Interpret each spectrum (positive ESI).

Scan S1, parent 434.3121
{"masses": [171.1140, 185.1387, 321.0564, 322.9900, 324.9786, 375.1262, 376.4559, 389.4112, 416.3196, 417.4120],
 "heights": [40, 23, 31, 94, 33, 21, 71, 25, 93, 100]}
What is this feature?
Formula: undetermined. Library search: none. Retention 12.4 min.

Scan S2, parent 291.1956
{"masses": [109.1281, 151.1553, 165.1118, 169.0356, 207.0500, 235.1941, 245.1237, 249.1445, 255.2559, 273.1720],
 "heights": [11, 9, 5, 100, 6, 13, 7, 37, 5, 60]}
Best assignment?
Ion formula C18H27O3+; adduct and structure open. A better scan would help confirm this. Much of the strong signal is not assigned to this ion. Retention 12.5 min.

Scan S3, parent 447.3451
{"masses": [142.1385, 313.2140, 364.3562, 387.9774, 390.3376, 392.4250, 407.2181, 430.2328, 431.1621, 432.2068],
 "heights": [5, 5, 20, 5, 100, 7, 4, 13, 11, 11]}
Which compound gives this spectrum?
Best ion formula, uncertain: C28H47O4+. A better scan would help confirm this. Much of the strong signal is not assigned to this ion. Retention 12.5 min.

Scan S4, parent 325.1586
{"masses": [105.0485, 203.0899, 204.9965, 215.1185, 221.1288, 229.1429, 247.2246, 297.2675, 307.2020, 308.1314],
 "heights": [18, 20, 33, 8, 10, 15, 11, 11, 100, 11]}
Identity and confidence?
Ion formula C24H21O+; adduct and structure open. A better scan would help confirm this. Much of the strong signal is not assigned to this ion. Retention 12.5 min.

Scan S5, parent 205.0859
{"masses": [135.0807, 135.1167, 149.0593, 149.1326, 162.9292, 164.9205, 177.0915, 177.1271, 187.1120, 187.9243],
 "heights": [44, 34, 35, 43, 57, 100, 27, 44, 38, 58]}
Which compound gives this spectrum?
Best ion formula, uncertain: C12H13O3+. The call may need more than this one scan. Retention 12.6 min.

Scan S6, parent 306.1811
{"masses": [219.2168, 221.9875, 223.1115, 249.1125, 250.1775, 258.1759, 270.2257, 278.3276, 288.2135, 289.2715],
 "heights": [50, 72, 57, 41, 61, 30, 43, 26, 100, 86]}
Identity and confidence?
Best ion formula, uncertain: C16H24N3O3+. A better scan would help confirm this. Much of the strong signal is not assigned to this ion. Retention 12.6 min.

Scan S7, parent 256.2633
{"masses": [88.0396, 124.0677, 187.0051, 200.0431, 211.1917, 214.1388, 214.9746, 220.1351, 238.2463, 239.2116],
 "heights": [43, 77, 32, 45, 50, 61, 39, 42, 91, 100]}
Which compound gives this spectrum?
Ion formula C16H34NO+; adduct and structure open. A better scan would help confirm this. Much of the strong signal is not assigned to this ion. Retention 12.7 min.

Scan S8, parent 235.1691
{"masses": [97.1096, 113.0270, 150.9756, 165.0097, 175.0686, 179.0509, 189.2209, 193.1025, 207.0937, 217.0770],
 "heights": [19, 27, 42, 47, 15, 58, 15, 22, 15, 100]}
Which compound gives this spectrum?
Ion formula C15H23O2+; adduct and structure open. A better scan would help confirm this. Much of the strong signal is not assigned to this ion. Retention 12.7 min.

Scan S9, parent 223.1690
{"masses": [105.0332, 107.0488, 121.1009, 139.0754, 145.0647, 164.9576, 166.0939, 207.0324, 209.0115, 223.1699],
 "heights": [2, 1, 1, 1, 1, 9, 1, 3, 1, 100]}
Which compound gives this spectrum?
Best ion formula, uncertain: C14H23O2+. Retention 12.7 min.

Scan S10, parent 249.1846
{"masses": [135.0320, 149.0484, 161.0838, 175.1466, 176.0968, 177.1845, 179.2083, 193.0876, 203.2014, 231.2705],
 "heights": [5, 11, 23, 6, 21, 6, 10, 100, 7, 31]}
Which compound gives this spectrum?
Best ion formula, uncertain: C16H25O2+. Another ion of the same compound would help confirm this. Much of the strong signal is not assigned to this ion. Retention 12.8 min.

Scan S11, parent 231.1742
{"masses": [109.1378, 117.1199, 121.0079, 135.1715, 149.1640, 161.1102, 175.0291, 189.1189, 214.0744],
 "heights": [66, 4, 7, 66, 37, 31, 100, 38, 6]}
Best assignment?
Ion formula C16H23O+; adduct and structure open. A better scan would help confirm this. Much of the strong signal is not assigned to this ion. Retention 12.9 min.

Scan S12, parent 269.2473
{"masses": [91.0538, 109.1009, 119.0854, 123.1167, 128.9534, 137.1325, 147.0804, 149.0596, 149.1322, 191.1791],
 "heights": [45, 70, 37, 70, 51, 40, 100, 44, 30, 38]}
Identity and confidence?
Ion C17H33O2+, likely [M+H]+ of C17H32O2; structure open. (p = 0.84). Retention 12.9 min.
Fragment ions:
- 91.0538 = C7H7+
- 109.1009 = C8H13+
- 119.0854 = C9H11+
- 123.1167 = C9H15+
- 137.1325 = C10H17+
- 191.1791 = C14H23+ (C3H10O2 lost)

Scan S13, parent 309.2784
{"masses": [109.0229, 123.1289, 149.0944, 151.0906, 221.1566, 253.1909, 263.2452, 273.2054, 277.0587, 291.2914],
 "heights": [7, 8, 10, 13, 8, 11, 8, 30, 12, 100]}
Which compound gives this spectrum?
Ion formula C20H37O2+; adduct and structure open. A better scan would help confirm this. Much of the strong signal is not assigned to this ion. Retention 12.9 min.

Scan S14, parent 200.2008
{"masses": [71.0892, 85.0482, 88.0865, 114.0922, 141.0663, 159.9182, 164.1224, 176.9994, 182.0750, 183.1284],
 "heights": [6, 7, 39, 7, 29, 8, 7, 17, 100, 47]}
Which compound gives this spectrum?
Best ion formula, uncertain: C12H26NO+. A better scan would help confirm this. Much of the strong signal is not assigned to this ion. Retention 13.0 min.

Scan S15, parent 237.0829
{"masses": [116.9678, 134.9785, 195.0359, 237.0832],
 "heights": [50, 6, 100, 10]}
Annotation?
Likely calcium adduct ion: CaC8H21O3S+. (p = 0.93). Retention 13.0 min.

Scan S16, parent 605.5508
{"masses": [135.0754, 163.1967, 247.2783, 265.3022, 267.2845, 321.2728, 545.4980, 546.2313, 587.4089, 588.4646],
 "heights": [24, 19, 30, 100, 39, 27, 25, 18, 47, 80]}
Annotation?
Ion formula C39H73O4+; adduct and structure open. A better scan would help confirm this. Much of the strong signal is not assigned to this ion. Retention 13.1 min.

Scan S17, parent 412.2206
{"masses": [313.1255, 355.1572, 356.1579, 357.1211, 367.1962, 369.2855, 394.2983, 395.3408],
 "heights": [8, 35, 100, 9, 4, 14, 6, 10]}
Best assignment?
Best ion formula, uncertain: C21H31N3NaO4+. Another ion of the same compound would help confirm this. (p = 0.86). Retention 13.2 min.
Fragment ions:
- 356.1579 = C17H23N3NaO4+ (C4H8 lost)

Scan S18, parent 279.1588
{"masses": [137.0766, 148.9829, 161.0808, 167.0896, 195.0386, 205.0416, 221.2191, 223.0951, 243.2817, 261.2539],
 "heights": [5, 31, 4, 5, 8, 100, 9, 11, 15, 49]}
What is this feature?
Ion formula C16H23O4+; adduct and structure open. A better scan would help confirm this. Much of the strong signal is not assigned to this ion. Retention 13.3 min.

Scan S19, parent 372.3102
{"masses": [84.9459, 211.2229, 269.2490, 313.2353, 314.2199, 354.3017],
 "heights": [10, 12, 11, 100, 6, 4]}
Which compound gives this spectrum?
Best ion formula, uncertain: C21H42NO4+. Retention 13.3 min.

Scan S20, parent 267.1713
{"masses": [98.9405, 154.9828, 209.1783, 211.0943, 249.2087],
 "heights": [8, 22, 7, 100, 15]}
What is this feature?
Ion formula C12H28O4P+; adduct and structure open. A better scan would help confirm this. Much of the strong signal is not assigned to this ion. Retention 13.3 min.

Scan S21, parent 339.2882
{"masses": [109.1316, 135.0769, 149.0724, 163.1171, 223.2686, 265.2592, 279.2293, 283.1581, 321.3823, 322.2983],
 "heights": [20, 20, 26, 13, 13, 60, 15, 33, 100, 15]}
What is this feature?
Ion formula C21H39O3+; adduct and structure open. A better scan would help confirm this. Much of the strong signal is not assigned to this ion. Retention 13.5 min.

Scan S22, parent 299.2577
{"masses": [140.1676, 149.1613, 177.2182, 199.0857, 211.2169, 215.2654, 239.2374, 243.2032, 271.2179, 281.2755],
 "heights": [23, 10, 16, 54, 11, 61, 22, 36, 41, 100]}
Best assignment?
Best ion formula, uncertain: C18H35O3+. Much of the strong signal is not assigned to this ion. Retention 13.6 min.

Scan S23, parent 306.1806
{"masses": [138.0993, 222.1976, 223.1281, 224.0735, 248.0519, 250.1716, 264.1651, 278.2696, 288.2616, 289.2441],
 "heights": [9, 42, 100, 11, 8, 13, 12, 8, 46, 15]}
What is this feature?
Best ion formula, uncertain: C16H24N3O3+. A better scan would help confirm this. Retention 13.6 min.

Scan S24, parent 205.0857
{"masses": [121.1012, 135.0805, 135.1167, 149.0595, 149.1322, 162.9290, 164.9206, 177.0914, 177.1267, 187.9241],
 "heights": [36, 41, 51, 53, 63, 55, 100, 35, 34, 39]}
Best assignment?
Ion formula C12H13O3+; adduct and structure open. A better scan would help confirm this. Retention 13.7 min.

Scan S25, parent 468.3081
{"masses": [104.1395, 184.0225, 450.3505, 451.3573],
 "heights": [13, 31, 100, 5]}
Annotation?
Best ion formula, uncertain: C22H47NO7P+. A better scan would help confirm this. Much of the strong signal is not assigned to this ion. Retention 13.7 min.

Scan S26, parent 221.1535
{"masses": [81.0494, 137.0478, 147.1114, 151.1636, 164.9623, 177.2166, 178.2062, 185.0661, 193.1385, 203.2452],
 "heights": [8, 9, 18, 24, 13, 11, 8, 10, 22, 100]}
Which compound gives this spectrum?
Ion formula C14H21O2+; adduct and structure open. A better scan would help confirm this. Much of the strong signal is not assigned to this ion. Retention 13.8 min.

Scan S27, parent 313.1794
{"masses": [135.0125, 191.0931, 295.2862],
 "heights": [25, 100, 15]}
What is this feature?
Ion formula C20H25O3+; adduct and structure open. A better scan would help confirm this. Much of the strong signal is not assigned to this ion. Retention 13.8 min.

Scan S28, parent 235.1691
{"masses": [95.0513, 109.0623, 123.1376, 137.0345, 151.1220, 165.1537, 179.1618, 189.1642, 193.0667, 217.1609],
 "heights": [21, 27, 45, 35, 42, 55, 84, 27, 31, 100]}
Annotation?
Ion formula C15H23O2+; adduct and structure open. A better scan would help confirm this. Much of the strong signal is not assigned to this ion. Retention 13.9 min.

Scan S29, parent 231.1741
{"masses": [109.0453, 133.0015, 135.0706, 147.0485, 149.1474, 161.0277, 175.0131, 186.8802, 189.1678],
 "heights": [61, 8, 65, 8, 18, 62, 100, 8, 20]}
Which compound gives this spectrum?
Ion formula C16H23O+; adduct and structure open. A better scan would help confirm this. Much of the strong signal is not assigned to this ion. Retention 13.9 min.

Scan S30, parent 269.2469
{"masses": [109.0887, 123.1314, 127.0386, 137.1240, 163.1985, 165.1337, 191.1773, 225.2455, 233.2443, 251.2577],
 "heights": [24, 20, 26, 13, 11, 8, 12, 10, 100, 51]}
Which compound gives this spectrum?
Ion formula C17H33O2+; adduct and structure open. A better scan would help confirm this. Much of the strong signal is not assigned to this ion. Retention 14.0 min.

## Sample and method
Sample origin: Homo sapiens
Mass spectrometer: LTQ Orbitrap Velos
Study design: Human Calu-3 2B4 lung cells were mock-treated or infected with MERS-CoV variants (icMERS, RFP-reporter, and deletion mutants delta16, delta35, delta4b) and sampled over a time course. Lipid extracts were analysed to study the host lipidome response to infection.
Treatment: mock infection
Method: lipidomics, positive mode
Material: Calu-3 2B4 cells
Time: 0 hours
Title: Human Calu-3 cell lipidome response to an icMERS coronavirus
